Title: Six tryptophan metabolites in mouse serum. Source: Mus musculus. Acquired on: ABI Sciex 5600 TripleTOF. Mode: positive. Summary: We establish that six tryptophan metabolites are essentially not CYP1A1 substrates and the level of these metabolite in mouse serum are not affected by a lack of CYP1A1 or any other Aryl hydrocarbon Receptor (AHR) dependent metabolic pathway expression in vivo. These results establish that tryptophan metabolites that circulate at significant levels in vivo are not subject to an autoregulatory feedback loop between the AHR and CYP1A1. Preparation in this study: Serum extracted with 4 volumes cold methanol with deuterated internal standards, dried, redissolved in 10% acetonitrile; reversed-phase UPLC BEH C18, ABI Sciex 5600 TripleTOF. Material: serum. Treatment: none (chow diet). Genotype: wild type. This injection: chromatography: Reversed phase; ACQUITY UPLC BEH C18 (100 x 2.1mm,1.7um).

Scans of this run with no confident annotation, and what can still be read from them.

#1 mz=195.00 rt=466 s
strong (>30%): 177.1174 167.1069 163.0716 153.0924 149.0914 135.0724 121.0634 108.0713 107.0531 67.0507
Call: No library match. Formula: undetermined.

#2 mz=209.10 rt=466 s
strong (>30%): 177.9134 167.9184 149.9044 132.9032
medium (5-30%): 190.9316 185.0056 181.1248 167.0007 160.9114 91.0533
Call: Reads as inorganic or metal-containing ion. Estimated probability 0.80.

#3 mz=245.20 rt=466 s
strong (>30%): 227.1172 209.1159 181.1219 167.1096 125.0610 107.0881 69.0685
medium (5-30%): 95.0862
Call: Reads as inorganic or metal-containing ion. A better scan would help confirm this. Estimated probability 0.78.

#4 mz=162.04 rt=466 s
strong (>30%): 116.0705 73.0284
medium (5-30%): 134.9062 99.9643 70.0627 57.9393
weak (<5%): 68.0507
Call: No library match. Formula: undetermined. By mass alone: 73.0284 C3H5O2+.

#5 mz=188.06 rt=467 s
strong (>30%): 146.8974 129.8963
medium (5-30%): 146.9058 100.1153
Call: Reads as inorganic or metal-containing ion. A better scan would help confirm this. Estimated probability 0.78.

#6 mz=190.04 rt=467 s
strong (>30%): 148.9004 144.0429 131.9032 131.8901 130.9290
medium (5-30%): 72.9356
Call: Reads as inorganic or metal-containing ion. A better scan would help confirm this. Estimated probability 0.78.

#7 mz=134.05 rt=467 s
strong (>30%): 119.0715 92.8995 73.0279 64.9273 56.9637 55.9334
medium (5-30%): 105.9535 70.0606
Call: Reads as inorganic or metal-containing ion. A better scan would help confirm this. Estimated probability 0.78.

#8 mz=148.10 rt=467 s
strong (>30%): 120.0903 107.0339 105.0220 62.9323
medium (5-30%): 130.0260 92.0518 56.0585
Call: Reads as inorganic or metal-containing ion. A better scan would help confirm this. Estimated probability 0.76.

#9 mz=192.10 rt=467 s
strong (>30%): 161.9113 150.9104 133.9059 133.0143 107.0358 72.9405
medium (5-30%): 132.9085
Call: Reads as inorganic or metal-containing ion. A better scan would help confirm this. Estimated probability 0.78.

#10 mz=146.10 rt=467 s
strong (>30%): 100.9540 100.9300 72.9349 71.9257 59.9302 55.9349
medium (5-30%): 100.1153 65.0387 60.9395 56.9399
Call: Reads as inorganic or metal-containing ion. A better scan would help confirm this. Estimated probability 0.78.

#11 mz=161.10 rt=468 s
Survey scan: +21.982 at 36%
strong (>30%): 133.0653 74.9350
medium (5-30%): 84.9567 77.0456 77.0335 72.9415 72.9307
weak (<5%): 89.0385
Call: Reads as inorganic or metal-containing ion. A better scan would help confirm this. Estimated probability 0.78.

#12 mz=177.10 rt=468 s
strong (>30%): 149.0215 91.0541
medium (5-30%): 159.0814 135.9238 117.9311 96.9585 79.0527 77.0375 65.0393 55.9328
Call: Reads as inorganic or metal-containing ion. A better scan would help confirm this. Estimated probability 0.78.

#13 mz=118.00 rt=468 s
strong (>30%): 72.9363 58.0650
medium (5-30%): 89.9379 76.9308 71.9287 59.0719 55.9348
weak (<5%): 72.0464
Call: Reads as inorganic or metal-containing ion. Estimated probability 0.80.

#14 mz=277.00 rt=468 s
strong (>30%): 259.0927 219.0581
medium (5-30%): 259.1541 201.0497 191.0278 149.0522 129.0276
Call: Reads as inorganic or metal-containing ion. A better scan would help confirm this. Estimated probability 0.78.

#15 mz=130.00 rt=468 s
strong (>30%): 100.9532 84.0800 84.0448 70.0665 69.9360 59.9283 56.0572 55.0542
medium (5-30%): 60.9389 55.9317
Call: Reads as inorganic or metal-containing ion. A better scan would help confirm this. Estimated probability 0.78.
